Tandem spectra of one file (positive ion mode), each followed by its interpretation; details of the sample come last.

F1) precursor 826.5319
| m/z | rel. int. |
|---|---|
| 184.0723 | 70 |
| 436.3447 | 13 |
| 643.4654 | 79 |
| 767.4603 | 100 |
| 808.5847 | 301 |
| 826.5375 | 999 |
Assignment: Precursor loses C3H9N to 767.4603. Ion formula C46H78NNaO8P+; adduct and structure open. Retention 5.5 min.

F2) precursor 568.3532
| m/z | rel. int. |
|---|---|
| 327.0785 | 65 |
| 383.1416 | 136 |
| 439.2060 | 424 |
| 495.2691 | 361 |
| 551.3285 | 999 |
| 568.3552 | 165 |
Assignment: Precursor loses NH3 to 551.3285. C34H51NO4P+; most likely C34H47O4P as [M+NH4]+. No structure assigned. (p = 0.90). Retention 5.7 min.
Possible structures for C34H47O4P [M+NH4]+ (probability): bis(2,4-ditert-butylphenyl) phenyl phosphate, CC(C)(C)c1ccc(OP(=O)(Oc2ccccc2)Oc2ccc(C(C)(C)C)cc2C(C)(C)C)c(C(C)(C)C)c1 (22%) | CC(C)(C)c1ccc(OP(=O)(Oc2ccc(C(C)(C)C)cc2)Oc2ccc(C(C)(C)C)cc2C(C)(C)C)cc1 (in silico) (12%) | other (66%)

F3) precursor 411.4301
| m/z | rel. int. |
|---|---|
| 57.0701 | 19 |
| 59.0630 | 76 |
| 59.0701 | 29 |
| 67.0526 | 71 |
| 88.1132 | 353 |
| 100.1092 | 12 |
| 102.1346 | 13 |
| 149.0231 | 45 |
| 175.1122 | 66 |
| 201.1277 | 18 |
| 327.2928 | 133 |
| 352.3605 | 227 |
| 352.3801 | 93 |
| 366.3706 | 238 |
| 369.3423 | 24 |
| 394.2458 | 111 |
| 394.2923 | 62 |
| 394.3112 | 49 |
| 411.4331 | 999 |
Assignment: Precursor loses C2H7N to 366.3706. Fragments with one fitting formula: 88.1132 C5H14N+, 57.0701 C4H9+. Retention 5.4 min.

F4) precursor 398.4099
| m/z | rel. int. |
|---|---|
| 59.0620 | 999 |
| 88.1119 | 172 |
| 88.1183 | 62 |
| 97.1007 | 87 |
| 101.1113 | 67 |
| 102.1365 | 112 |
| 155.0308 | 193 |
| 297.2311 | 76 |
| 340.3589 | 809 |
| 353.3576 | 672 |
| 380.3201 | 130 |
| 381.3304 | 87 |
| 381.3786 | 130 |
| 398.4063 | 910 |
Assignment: Fragments with one fitting formula: 97.1007 C7H13+, 88.1119 C5H14N+. Retention 5.4 min.

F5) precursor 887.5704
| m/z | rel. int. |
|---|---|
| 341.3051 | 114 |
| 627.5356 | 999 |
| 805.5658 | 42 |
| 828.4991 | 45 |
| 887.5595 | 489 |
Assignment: Tentatively the lipid PI 38:4 (C47H83O13P, [M+H]+). (p = 0.59). Retention 5.8 min.

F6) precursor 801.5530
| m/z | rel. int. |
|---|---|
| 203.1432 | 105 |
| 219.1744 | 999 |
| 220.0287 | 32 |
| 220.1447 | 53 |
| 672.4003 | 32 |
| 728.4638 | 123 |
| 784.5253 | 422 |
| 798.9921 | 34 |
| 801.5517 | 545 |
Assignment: Precursor loses NH3 to 784.5253. [M+NH4]+ of C48H69N3O6; best candidate, uncertain: Irganox 3114, CC(C)(C)c1cc(Cn2c(=O)n(Cc3cc(C(C)(C)C)c(O)c(C(C)(C)C)c3)c(=O)n(Cc3cc(C(C)(C)C)c(O)c(C(C)(C)C)c3)c2=O)cc(C(C)(C)C)c1O. (p = 0.66). Retention 5.7 min.
Possible structures for C48H69N3O6 [M+NH4]+ (probability): Irganox 3114, CC(C)(C)c1cc(Cn2c(=O)n(Cc3cc(C(C)(C)C)c(O)c(C(C)(C)C)c3)c(=O)n(Cc3cc(C(C)(C)C)c(O)c(C(C)(C)C)c3)c2=O)cc(C(C)(C)C)c1O (66%) | other (34%)

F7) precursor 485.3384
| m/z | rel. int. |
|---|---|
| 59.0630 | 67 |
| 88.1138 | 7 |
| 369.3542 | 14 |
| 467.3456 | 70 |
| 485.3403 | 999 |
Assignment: Ion formula probably C29H50KO3+. Another ion of the same compound would help confirm this. Retention 5.5 min.

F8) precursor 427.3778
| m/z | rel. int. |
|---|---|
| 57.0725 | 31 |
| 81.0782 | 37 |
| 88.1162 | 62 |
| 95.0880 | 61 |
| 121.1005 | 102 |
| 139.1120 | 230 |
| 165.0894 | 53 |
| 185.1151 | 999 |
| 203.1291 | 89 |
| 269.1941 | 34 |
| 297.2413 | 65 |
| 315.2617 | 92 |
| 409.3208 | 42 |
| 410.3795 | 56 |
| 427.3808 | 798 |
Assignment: Ion formula C26H51O4+; adduct and structure open. A better scan would help confirm this. Retention 5.5 min.

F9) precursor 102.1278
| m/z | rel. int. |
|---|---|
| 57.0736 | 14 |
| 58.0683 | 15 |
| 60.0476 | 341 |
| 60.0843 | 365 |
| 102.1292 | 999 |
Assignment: Ion formula probably C6H16N+. Retention 5.4 min.

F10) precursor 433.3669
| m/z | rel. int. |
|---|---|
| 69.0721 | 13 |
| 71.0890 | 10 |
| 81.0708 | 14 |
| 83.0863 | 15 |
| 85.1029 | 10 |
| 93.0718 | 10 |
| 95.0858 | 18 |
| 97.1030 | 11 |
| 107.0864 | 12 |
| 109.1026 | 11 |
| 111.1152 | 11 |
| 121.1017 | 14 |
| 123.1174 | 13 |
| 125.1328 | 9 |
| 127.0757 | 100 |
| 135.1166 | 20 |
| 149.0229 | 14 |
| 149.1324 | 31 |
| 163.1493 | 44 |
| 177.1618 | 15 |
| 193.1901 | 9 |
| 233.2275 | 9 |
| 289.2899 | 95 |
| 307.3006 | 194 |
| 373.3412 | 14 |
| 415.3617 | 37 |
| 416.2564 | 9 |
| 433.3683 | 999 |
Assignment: Ion formula probably C28H49O3+. A better scan would help confirm this. (p = 0.68). Retention 5.4 min.
Possible structures (probability): CC(CCC(=O)OC(C)(C)C)C1CCC2C3CCC4CC(O)CCC4(C)C3CCC12C as [M+H]+ (4%) | CCOC(=O)CCCCC(C)C1CCC2C3CCC4CC(O)CCC4(C)C3CCC12C as [M+H]+ (4%) | CCC1C(O)C2C3CCC(C(C)CCC(=O)OC)C3(C)CCC2C2(C)CCC(C)CC12 as [M+H]+ (3%) | ergosta-3beta,5alpha,6beta,25-tetrol, CC(CCC(C)C(C)(C)O)C1CCC2C3CC(O)C4(O)CC(O)CCC4(C)C3CCC12C as [M+H-H2O]+ (3%) | other (86%)

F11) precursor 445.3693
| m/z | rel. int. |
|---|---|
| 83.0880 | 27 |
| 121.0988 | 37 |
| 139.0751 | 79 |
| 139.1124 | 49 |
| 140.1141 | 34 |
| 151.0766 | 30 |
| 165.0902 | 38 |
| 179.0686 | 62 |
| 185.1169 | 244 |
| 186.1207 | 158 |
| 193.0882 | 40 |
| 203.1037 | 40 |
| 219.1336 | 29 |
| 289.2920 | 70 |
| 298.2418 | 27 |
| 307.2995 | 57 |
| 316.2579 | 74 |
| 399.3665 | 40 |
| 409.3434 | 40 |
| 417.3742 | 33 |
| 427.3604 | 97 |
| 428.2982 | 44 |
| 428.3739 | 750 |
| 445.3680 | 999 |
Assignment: Precursor loses H2O to 427.3604. Ion formula probably C29H49O3+. A better scan would help confirm this. Retention 5.5 min.

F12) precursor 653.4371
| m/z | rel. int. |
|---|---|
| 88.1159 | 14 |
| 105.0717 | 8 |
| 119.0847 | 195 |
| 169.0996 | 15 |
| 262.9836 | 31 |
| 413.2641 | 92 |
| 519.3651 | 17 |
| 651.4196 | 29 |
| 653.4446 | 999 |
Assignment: Ion formula probably C40H61O7+. Another ion of the same compound would help confirm this. (p = 0.59). Retention 5.4 min.

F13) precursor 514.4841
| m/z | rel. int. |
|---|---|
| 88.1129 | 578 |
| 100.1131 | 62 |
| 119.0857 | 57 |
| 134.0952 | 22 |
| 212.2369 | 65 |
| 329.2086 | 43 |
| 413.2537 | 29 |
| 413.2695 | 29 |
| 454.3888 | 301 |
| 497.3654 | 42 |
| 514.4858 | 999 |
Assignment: Fragments with one fitting formula: 119.0857 C9H11+, 100.1131 C6H14N+, 88.1129 C5H14N+. Retention 5.5 min.

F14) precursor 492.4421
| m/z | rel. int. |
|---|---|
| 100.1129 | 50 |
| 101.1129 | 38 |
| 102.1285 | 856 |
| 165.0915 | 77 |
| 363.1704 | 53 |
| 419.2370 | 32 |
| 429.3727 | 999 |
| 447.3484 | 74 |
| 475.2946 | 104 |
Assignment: Ion formula probably C31H58NO3+. (p = 0.78). Retention 5.5 min.

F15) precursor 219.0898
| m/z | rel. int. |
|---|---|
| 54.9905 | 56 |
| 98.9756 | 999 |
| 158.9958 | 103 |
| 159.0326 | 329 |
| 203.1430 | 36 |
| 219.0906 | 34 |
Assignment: Reads as metal adduct ion. (p = 0.71). Retention 5.4 min.

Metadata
Sample origin: Rattus norvegicus
Material: plasma
Method: RP LC-QTOF
Time: 106 week of age
Strain: high responder to training (HRT)
Treatment: 8 weeks exercise training
Sex: Female
Dataset: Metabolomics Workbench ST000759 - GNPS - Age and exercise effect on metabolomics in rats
